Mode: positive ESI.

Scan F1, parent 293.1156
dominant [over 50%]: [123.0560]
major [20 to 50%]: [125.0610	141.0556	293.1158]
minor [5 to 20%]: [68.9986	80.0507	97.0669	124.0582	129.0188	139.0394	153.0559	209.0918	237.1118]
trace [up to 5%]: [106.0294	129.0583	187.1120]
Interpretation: Tentative composition C14H17N2O5+. (p = 0.55). Retention time: 0.3 min.
Annotated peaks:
  293.1158 precursor
  187.1120 C13H15O+
  153.0559 C8H9O3+
  141.0556 C7H9O3+
  139.0394 C7H7O3+
  129.0188 C5H5O4+
  123.0560 C6H7N2O+
  106.0294 C6H4NO+
  80.0507 C5H6N+
  68.9986 C3HO2+

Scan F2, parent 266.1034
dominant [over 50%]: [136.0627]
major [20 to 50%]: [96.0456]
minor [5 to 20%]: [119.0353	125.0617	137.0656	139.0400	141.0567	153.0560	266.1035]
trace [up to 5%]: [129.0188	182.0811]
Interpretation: By mass alone: 153.0560 C8H9O3+, 96.0456 C5H6NO+. No formula scored well. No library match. Retention time: 0.3 min.

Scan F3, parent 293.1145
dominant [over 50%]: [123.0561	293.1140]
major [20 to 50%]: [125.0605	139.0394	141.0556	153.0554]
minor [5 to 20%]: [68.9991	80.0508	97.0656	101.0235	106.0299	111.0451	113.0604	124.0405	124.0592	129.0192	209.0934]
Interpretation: Tentative composition C14H17N2O5+. (p = 0.55). Retention time: 0.3 min.
Annotated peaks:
  293.1140 precursor
  153.0554 C8H9O3+
  141.0556 C7H9O3+
  139.0394 C7H7O3+
  129.0192 C5H5O4+
  125.0605 C7H9O2+
  124.0405 C6H6NO2+
  123.0561 C6H7N2O+
  113.0604 C6H9O2+
  111.0451 C6H7O2+
  106.0299 C6H4NO+
  101.0235 C4H5O3+
  97.0656 C6H9O+
  80.0508 C5H6N+

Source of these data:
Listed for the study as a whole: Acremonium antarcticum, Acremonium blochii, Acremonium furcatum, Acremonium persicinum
Acquired on: impact HD
Preparation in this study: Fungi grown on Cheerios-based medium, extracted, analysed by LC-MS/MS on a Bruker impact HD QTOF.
Medium: Cheerios-based medium
Method: LC-MS/MS, Bruker impact HD
Dataset: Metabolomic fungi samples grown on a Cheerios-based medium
